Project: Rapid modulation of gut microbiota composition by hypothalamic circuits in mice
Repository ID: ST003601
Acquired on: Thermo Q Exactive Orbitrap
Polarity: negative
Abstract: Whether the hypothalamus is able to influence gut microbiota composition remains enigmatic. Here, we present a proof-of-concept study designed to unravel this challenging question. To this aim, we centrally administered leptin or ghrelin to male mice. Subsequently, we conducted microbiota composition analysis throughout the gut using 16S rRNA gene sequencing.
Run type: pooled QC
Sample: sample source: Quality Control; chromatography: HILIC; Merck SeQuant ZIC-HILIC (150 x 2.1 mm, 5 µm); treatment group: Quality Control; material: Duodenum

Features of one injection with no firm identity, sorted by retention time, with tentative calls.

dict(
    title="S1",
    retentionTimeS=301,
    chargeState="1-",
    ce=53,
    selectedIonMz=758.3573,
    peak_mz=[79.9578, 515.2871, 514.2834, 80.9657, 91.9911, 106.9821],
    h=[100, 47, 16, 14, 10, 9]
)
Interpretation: Formula candidates: C43H57N3O3PS2- (score 0.20, explains 85%). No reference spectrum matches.

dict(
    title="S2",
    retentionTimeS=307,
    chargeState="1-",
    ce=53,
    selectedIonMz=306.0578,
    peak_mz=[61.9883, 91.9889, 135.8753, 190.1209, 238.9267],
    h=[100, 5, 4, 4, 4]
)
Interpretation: Formula candidates: C9H12N3O9- (score 0.56, explains 39%). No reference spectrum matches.

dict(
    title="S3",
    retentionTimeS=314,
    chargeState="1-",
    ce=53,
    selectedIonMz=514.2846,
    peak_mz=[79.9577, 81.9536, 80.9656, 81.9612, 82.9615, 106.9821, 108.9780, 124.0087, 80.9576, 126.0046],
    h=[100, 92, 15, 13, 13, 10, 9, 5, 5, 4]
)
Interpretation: Likely Taurocholic acid, CC(CCC(=O)NCCS(=O)(=O)O)C1CCC2C3C(O)CC4CC(O)CCC4(C)C3CC(O)C12C or a close isomer (C26H45NO7S, [M-H]-). Some main peaks are unassigned, so the spectrum may be mixed.

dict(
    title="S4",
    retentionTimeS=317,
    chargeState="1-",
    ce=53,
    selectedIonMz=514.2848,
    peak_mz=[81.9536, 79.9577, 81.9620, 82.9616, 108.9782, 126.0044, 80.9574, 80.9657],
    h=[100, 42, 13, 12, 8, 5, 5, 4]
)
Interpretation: Ion formula probably C26H44NO7S-. Some main peaks are unassigned, so the spectrum may be mixed.

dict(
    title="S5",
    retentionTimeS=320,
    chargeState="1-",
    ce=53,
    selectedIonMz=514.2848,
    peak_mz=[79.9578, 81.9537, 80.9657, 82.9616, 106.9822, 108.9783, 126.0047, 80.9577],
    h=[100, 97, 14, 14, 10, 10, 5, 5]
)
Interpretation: Likely Taurocholic acid, CC(CCC(=O)NCCS(=O)(=O)O)C1CCC2C3C(O)CC4CC(O)CCC4(C)C3CC(O)C12C or a close isomer (C26H45NO7S, [M-H]-).
Possible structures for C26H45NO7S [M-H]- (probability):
- 7% taurohyocholic acid, CC(CCC(=O)NCCS(=O)(=O)O)C1CCC2C3C(O)C(O)C4CC(O)CCC4(C)C3CCC12C
- 6% Taurocholic acid, CC(CCC(=O)NCCS(=O)(=O)O)C1CCC2C3C(O)CC4CC(O)CCC4(C)C3CC(O)C12C
- 4% CC(CCC(=O)NCCS(=O)(=O)O)C1CCC2C3(O)CCC4CC(O)CCC4(C)C3CC(O)C12C
- 83% something else
Peak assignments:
- m/z 126.0047 CH4NO6-
- m/z 108.9783 CHO6-
- m/z 80.9657 HO3S-

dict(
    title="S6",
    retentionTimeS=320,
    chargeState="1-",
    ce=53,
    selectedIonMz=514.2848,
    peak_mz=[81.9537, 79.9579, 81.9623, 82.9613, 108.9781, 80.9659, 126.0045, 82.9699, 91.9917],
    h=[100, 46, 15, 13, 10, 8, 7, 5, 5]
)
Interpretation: Ion formula probably C26H44NO7S-. Some main peaks are unassigned, so the spectrum may be mixed.

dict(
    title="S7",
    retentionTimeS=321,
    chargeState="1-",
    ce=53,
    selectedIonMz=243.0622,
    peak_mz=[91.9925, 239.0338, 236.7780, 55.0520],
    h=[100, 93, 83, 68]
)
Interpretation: Ion formula probably C9H11N2O6-. Some main peaks are unassigned, so the spectrum may be mixed.

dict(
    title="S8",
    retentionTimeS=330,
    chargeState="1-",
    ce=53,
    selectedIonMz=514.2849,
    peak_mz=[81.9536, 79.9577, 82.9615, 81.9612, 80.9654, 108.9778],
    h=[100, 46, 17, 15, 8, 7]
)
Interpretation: Ion formula probably C26H44NO7S-. Some main peaks are unassigned, so the spectrum may be mixed.

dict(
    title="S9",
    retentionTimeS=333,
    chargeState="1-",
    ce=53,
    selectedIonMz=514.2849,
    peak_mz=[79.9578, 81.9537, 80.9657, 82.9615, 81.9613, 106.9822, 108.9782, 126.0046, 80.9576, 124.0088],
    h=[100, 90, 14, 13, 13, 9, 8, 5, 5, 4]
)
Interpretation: Likely Taurocholic acid, CC(CCC(=O)NCCS(=O)(=O)O)C1CCC2C3C(O)CC4CC(O)CCC4(C)C3CC(O)C12C or a close isomer (C26H45NO7S, [M-H]-). Some main peaks are unassigned, so the spectrum may be mixed.

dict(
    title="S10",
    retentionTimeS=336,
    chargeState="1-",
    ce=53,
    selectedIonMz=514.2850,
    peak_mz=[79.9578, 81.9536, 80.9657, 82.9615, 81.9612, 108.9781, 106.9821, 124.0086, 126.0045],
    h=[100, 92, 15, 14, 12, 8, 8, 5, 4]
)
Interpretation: Likely Taurocholic acid, CC(CCC(=O)NCCS(=O)(=O)O)C1CCC2C3C(O)CC4CC(O)CCC4(C)C3CC(O)C12C or a close isomer (C26H45NO7S, [M-H]-). Some main peaks are unassigned, so the spectrum may be mixed.

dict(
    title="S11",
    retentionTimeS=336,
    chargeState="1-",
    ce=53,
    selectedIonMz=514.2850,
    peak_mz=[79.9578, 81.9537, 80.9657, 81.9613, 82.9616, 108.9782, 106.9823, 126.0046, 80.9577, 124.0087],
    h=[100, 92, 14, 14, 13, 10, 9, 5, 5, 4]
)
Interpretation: Likely Taurocholic acid, CC(CCC(=O)NCCS(=O)(=O)O)C1CCC2C3C(O)CC4CC(O)CCC4(C)C3CC(O)C12C or a close isomer (C26H45NO7S, [M-H]-). Class: Steroids and steroid derivatives.
Possible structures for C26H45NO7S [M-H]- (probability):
- 7% taurohyocholic acid, CC(CCC(=O)NCCS(=O)(=O)O)C1CCC2C3C(O)C(O)C4CC(O)CCC4(C)C3CCC12C
- 6% Taurocholic acid, CC(CCC(=O)NCCS(=O)(=O)O)C1CCC2C3C(O)CC4CC(O)CCC4(C)C3CC(O)C12C
- 4% CC(CCC(=O)NCCS(=O)(=O)O)C1CCC2C3(O)CCC4CC(O)CCC4(C)C3CC(O)C12C
- 83% something else
Peak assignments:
- m/z 126.0046 CH4NO6-
- m/z 108.9782 CHO6-
- m/z 80.9657 HO3S-

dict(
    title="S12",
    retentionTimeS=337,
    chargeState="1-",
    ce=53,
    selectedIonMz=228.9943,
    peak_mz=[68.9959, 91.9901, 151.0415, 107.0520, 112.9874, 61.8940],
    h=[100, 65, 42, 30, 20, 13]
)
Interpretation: Composition C4H3F6O4-; not identified further. This scan alone may not settle the call.

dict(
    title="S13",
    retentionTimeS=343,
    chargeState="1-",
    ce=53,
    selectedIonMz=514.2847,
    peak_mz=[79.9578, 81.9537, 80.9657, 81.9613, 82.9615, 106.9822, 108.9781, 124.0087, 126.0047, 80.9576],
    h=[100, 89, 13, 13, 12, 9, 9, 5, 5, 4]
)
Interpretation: Likely Taurocholic acid, CC(CCC(=O)NCCS(=O)(=O)O)C1CCC2C3C(O)CC4CC(O)CCC4(C)C3CC(O)C12C or a close isomer (C26H45NO7S, [M-H]-). Some main peaks are unassigned, so the spectrum may be mixed.

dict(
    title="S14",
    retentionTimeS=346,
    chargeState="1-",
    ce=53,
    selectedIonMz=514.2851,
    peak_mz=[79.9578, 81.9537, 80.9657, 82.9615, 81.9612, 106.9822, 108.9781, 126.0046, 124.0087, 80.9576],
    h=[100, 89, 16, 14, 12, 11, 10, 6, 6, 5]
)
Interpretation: Likely Taurocholic acid, CC(CCC(=O)NCCS(=O)(=O)O)C1CCC2C3C(O)CC4CC(O)CCC4(C)C3CC(O)C12C or a close isomer (C26H45NO7S, [M-H]-).

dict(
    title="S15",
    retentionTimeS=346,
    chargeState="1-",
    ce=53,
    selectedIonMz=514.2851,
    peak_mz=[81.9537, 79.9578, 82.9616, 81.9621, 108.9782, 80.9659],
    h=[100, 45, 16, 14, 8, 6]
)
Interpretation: Ion formula probably C26H44NO7S-. Some main peaks are unassigned, so the spectrum may be mixed.

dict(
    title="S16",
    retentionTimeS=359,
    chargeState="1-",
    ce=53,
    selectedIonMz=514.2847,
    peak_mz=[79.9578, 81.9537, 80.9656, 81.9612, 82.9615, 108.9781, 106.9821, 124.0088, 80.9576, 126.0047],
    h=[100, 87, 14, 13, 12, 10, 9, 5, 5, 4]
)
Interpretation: Likely Taurocholic acid, CC(CCC(=O)NCCS(=O)(=O)O)C1CCC2C3C(O)CC4CC(O)CCC4(C)C3CC(O)C12C or a close isomer (C26H45NO7S, [M-H]-).
Possible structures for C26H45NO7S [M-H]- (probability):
- 7% taurohyocholic acid, CC(CCC(=O)NCCS(=O)(=O)O)C1CCC2C3C(O)C(O)C4CC(O)CCC4(C)C3CCC12C
- 6% Taurocholic acid, CC(CCC(=O)NCCS(=O)(=O)O)C1CCC2C3C(O)CC4CC(O)CCC4(C)C3CC(O)C12C
- 4% CC(CCC(=O)NCCS(=O)(=O)O)C1CCC2C3(O)CCC4CC(O)CCC4(C)C3CC(O)C12C
- 83% something else
Peak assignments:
- m/z 126.0047 CH4NO6-
- m/z 108.9781 CHO6-
- m/z 80.9656 HO3S-

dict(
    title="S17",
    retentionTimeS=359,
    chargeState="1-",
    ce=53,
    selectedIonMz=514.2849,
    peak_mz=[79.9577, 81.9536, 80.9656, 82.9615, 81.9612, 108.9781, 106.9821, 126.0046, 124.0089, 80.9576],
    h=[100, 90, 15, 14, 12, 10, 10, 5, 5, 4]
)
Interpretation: Likely Taurocholic acid, CC(CCC(=O)NCCS(=O)(=O)O)C1CCC2C3C(O)CC4CC(O)CCC4(C)C3CC(O)C12C or a close isomer (C26H45NO7S, [M-H]-).
Possible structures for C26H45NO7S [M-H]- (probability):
- 7% taurohyocholic acid, CC(CCC(=O)NCCS(=O)(=O)O)C1CCC2C3C(O)C(O)C4CC(O)CCC4(C)C3CCC12C
- 6% Taurocholic acid, CC(CCC(=O)NCCS(=O)(=O)O)C1CCC2C3C(O)CC4CC(O)CCC4(C)C3CC(O)C12C
- 4% CC(CCC(=O)NCCS(=O)(=O)O)C1CCC2C3(O)CCC4CC(O)CCC4(C)C3CC(O)C12C
- 83% something else
Peak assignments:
- m/z 126.0046 CH4NO6-
- m/z 108.9781 CHO6-
- m/z 80.9656 HO3S-

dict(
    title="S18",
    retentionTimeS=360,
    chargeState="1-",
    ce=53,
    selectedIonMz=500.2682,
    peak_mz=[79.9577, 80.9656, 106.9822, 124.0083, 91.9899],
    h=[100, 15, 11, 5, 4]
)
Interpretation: Likely CC(CC(=O)NCCS(=O)(=O)O)C1CCC2C3C(O)CC4CC(O)CCC4(C)C3CC(O)C12C or a close isomer (C25H43NO7S, [M-H]-).
Possible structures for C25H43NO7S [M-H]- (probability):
- 16% CC(CC(=O)NCCS(=O)(=O)O)C1CCC2C3C(O)CC4CC(O)CCC4(C)C3CC(O)C12C
- 4% CC(CC(=O)NCCS(=O)(=O)O)C1CCC2C3C(O)C(O)C4CC(O)CCC4(C)C3CCC12C (in silico)
- 3% CC12CCC(O)CC1CC(O)C1C2CC(O)C2(C)C(CCCC(=O)NCCS(=O)(=O)O)CCC12
- 77% something else
Peak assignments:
- m/z 124.0083 C2H6NO3S-
- m/z 80.9656 HO3S-

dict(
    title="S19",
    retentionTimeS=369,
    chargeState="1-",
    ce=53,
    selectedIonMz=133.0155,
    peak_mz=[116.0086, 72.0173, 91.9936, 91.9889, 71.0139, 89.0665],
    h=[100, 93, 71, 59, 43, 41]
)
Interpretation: Ion formula probably C5HN4O-. This scan alone may not settle the call. Some main peaks are unassigned, so the spectrum may be mixed.

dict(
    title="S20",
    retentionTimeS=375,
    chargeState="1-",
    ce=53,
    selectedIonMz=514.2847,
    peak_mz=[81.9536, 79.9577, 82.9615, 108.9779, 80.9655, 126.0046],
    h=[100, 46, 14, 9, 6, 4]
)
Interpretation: Ion formula probably C26H44NO7S-. Some main peaks are unassigned, so the spectrum may be mixed.

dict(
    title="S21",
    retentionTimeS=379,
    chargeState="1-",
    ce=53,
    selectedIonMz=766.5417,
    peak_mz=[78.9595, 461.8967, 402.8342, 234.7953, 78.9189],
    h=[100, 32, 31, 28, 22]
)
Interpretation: Ion formula probably C43H77NO8P-. This scan alone may not settle the call. Some main peaks are unassigned, so the spectrum may be mixed.

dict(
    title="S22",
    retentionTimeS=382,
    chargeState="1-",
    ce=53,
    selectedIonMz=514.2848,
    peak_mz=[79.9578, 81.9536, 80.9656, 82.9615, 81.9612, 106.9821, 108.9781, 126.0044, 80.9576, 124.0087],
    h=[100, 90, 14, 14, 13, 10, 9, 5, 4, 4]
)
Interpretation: Likely Taurocholic acid, CC(CCC(=O)NCCS(=O)(=O)O)C1CCC2C3C(O)CC4CC(O)CCC4(C)C3CC(O)C12C or a close isomer (C26H45NO7S, [M-H]-). Some main peaks are unassigned, so the spectrum may be mixed.

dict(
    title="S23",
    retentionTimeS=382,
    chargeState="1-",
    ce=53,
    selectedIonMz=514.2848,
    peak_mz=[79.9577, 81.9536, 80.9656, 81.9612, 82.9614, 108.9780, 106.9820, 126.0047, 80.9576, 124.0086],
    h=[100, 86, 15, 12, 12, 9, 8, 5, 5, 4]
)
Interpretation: Likely Taurocholic acid, CC(CCC(=O)NCCS(=O)(=O)O)C1CCC2C3C(O)CC4CC(O)CCC4(C)C3CC(O)C12C or a close isomer (C26H45NO7S, [M-H]-).
Possible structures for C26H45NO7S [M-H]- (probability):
- 7% taurohyocholic acid, CC(CCC(=O)NCCS(=O)(=O)O)C1CCC2C3C(O)C(O)C4CC(O)CCC4(C)C3CCC12C
- 6% Taurocholic acid, CC(CCC(=O)NCCS(=O)(=O)O)C1CCC2C3C(O)CC4CC(O)CCC4(C)C3CC(O)C12C
- 4% CC(CCC(=O)NCCS(=O)(=O)O)C1CCC2C3(O)CCC4CC(O)CCC4(C)C3CC(O)C12C
- 83% something else
Peak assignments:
- m/z 126.0047 CH4NO6-
- m/z 108.9780 CHO6-
- m/z 80.9656 HO3S-

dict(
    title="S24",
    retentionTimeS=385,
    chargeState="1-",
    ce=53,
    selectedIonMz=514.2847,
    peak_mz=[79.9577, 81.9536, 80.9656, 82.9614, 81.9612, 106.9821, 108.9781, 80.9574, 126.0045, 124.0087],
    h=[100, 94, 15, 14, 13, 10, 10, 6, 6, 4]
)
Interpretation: Likely Taurocholic acid, CC(CCC(=O)NCCS(=O)(=O)O)C1CCC2C3C(O)CC4CC(O)CCC4(C)C3CC(O)C12C or a close isomer (C26H45NO7S, [M-H]-).

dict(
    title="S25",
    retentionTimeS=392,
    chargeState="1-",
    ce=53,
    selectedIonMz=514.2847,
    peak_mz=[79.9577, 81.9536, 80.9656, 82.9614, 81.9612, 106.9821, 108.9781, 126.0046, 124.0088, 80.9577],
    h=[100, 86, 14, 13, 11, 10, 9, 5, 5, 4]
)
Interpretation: Likely Taurocholic acid, CC(CCC(=O)NCCS(=O)(=O)O)C1CCC2C3C(O)CC4CC(O)CCC4(C)C3CC(O)C12C or a close isomer (C26H45NO7S, [M-H]-).
Possible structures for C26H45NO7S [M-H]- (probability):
- 7% taurohyocholic acid, CC(CCC(=O)NCCS(=O)(=O)O)C1CCC2C3C(O)C(O)C4CC(O)CCC4(C)C3CCC12C
- 6% Taurocholic acid, CC(CCC(=O)NCCS(=O)(=O)O)C1CCC2C3C(O)CC4CC(O)CCC4(C)C3CC(O)C12C
- 4% CC(CCC(=O)NCCS(=O)(=O)O)C1CCC2C3(O)CCC4CC(O)CCC4(C)C3CC(O)C12C
- 83% something else
Peak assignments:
- m/z 126.0046 CH4NO6-
- m/z 108.9781 CHO6-
- m/z 80.9656 HO3S-

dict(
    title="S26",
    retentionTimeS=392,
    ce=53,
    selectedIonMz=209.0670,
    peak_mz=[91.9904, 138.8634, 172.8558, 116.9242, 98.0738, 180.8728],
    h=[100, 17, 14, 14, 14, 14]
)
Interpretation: Formula candidates: C7H13O7- (score 0.21, explains 47%). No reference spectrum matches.

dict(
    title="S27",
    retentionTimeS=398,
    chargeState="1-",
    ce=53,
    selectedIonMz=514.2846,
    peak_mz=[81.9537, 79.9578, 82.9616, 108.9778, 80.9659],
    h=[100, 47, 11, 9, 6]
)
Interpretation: Ion formula probably C26H44NO7S-. Some main peaks are unassigned, so the spectrum may be mixed.

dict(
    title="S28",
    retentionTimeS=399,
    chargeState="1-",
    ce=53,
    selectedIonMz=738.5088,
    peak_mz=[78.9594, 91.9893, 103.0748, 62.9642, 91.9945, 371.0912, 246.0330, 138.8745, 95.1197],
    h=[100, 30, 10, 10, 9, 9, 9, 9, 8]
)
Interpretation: Ion formula probably C41H73NO8P-. This scan alone may not settle the call.
Peak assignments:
- m/z 371.0912 C16H20O8P-
- m/z 246.0330 C12H9NO3P-
- m/z 78.9594 O3P-

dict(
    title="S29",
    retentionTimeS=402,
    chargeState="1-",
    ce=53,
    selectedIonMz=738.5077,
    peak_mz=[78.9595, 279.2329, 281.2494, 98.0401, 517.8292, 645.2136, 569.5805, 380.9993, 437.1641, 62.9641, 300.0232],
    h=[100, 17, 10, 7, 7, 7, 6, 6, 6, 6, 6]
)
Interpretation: Ion formula probably C41H73NO8P-. This scan alone may not settle the call.
Peak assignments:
- m/z 281.2494 C18H33O2-
- m/z 279.2329 C18H31O2-
- m/z 78.9595 O3P-
